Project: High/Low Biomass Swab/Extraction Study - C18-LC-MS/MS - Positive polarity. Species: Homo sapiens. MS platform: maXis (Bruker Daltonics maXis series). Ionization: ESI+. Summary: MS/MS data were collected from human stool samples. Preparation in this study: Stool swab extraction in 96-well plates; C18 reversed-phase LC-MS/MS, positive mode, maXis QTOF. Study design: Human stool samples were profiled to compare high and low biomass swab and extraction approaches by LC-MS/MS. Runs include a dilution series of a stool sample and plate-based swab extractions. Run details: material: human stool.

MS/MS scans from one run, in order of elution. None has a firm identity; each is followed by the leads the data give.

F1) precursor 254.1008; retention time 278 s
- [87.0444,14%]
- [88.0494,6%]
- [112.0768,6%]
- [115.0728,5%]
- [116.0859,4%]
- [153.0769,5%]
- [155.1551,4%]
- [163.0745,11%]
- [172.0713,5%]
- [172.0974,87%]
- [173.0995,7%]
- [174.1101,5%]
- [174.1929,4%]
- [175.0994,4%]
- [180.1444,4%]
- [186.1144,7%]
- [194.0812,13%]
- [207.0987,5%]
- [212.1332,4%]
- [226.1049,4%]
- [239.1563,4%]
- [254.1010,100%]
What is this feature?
Best ion formula, uncertain: C10H17NNaO5+. Confidence 0.57.
Ranked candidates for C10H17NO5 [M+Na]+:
- 2-[acetyl(2-acetyloxyethyl)amino]ethyl acetate, CC(=O)OCCN(CCOC(C)=O)C(C)=O, p=0.38
- other, p=0.62

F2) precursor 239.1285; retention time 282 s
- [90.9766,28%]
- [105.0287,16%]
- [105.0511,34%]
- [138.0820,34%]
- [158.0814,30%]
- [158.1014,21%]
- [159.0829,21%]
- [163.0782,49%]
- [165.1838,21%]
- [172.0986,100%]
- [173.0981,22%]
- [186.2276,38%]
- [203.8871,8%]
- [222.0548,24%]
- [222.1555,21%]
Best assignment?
Composition C13H19O4+; not identified further. A better scan would help confirm this. Some main peaks are unassigned, so the spectrum may be mixed.

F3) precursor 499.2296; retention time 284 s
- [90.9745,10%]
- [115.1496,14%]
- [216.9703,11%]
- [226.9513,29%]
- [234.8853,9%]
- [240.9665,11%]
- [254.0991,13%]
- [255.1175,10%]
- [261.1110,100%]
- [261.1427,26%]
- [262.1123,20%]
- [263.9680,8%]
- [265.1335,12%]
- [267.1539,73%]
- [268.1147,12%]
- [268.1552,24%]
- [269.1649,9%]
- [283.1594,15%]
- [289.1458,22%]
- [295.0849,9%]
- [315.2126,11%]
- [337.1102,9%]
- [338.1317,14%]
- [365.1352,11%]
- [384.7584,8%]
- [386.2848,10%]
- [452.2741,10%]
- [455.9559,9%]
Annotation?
Best ion formula, uncertain: C26H36NaO8+. A better scan would help confirm this. Some main peaks are unassigned, so the spectrum may be mixed.

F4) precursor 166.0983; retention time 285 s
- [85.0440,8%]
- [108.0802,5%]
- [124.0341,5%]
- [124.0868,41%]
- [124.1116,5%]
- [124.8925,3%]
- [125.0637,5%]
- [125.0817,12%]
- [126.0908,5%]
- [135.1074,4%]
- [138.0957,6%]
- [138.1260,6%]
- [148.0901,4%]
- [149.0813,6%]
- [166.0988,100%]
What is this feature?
Precursor loses C2H2O to 124.0868. Tentative formulas, best first: C8H12N3O+ (28% of fragment height). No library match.

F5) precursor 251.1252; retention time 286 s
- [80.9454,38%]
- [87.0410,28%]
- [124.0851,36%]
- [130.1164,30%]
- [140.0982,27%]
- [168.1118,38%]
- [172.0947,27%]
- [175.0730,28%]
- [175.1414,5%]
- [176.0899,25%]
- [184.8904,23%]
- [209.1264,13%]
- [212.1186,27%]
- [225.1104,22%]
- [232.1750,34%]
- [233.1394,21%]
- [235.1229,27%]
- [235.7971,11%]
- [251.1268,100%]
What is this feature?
Best ion formula, uncertain: C12H20NaO4+. This ion alone may not settle the call.

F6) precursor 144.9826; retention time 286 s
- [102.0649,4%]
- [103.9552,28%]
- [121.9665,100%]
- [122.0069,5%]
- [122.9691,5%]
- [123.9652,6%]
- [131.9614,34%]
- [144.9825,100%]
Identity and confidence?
Best ion formula, uncertain: C5H2N2NaS+. The call may need more than this one scan. Some main peaks are unassigned, so the spectrum may be mixed.

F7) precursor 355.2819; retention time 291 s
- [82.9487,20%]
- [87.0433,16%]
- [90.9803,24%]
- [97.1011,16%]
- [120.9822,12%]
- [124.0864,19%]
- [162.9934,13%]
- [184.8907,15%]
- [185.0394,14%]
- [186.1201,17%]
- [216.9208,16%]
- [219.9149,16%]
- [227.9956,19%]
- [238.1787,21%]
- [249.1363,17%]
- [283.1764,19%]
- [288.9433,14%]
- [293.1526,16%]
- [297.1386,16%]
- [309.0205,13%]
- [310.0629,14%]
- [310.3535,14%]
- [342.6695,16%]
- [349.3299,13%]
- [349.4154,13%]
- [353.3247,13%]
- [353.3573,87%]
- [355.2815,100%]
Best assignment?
Low-mass fragments fit 97.1011 C7H13+, 87.0433 C4H7O2+. Formula: undetermined. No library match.

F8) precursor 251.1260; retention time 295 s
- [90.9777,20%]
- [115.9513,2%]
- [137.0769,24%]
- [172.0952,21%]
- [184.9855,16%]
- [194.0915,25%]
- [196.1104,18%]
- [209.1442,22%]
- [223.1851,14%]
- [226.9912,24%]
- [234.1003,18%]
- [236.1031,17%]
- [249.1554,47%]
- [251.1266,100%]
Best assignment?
Best ion formula, uncertain: C12H20NaO4+. This ion alone may not settle the call.

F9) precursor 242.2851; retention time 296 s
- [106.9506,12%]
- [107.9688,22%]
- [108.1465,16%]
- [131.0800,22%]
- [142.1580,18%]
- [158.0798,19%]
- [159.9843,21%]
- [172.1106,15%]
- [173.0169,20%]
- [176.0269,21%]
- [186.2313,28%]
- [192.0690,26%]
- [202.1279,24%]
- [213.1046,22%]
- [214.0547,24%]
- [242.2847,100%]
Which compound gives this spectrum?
Best ion formula, uncertain: C16H36N+.

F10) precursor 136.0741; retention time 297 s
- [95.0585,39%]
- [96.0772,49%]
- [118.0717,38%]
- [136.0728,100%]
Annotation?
Best ion formula, uncertain: C6H11NNaO+. A better scan would help confirm this.

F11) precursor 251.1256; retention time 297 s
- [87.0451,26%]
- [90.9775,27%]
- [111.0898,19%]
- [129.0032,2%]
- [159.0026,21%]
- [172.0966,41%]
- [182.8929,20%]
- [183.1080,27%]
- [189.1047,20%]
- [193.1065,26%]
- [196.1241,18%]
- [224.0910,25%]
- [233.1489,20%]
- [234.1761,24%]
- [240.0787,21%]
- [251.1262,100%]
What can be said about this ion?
Best ion formula, uncertain: C12H20NaO4+. This ion alone may not settle the call. Some main peaks are unassigned, so the spectrum may be mixed.

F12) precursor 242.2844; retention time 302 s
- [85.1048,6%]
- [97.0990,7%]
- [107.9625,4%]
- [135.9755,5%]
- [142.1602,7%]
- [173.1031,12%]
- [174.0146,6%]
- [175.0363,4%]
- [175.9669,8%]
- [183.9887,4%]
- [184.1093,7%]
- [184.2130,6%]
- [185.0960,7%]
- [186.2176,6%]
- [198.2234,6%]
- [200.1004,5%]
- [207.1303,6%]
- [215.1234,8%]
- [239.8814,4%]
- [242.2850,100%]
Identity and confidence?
Assigned ions: 198.2234 C13H28N+, 142.1602 C9H20N+. Best ion formula, uncertain: C16H36N+.

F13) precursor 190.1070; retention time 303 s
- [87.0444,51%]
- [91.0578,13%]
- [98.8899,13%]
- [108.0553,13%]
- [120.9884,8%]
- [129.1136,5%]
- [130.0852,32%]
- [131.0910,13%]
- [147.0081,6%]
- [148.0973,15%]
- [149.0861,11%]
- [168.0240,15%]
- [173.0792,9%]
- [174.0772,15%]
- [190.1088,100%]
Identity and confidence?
Precursor loses NH3 to 173.0792, C2H2O to 148.0973, C2H4O2 to 130.0852. Assigned ions: 174.0772 C7H12NO4+, 148.0973 C6H14NO3+, 130.0852 C6H12NO2+, 87.0444 C4H7O2+. Best ion formula, uncertain: C8H16NO4+. Confidence 0.68.

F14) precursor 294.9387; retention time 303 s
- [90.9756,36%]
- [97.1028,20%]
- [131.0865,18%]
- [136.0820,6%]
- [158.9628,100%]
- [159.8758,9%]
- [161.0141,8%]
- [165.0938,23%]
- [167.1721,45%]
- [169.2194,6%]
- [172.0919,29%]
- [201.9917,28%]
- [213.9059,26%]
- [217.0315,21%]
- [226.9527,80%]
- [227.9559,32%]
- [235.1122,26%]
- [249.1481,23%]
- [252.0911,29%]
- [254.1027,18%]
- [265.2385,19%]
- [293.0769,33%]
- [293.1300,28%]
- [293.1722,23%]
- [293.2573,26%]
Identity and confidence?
Formula: undetermined. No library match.

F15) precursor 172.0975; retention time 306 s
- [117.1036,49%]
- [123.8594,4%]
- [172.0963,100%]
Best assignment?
Best ion formula, uncertain: C8H14NO3+. This ion alone may not settle the call.

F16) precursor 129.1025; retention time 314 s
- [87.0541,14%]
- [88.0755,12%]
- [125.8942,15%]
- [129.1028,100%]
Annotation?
Composition C6H13N2O+; not identified further. Confidence 0.92.

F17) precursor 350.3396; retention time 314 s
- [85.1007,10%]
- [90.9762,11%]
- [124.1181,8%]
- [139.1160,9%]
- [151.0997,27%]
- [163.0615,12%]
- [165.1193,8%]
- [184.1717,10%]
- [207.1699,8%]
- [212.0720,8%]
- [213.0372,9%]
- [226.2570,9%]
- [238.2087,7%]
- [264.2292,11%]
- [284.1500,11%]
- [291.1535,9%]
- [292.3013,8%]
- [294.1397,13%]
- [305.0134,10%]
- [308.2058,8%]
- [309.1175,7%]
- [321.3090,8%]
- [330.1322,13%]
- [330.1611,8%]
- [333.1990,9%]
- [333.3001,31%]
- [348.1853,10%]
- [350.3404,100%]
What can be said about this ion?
Low-mass fragments fit 85.1007 C6H13+. Formula: undetermined. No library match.

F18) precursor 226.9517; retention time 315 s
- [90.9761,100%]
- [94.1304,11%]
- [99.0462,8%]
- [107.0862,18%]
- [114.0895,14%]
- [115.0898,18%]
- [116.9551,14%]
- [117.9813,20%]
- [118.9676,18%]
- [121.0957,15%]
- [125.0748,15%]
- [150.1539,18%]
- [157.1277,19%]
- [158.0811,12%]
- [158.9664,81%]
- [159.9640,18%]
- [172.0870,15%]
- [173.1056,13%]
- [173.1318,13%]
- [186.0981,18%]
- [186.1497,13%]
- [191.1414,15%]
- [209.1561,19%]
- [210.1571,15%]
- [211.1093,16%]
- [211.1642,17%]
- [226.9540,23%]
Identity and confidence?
Formula: undetermined. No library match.

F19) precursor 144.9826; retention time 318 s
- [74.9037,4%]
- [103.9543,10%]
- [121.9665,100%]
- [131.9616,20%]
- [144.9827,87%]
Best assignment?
Likely inorganic or metal-containing ion. Confidence 0.80.
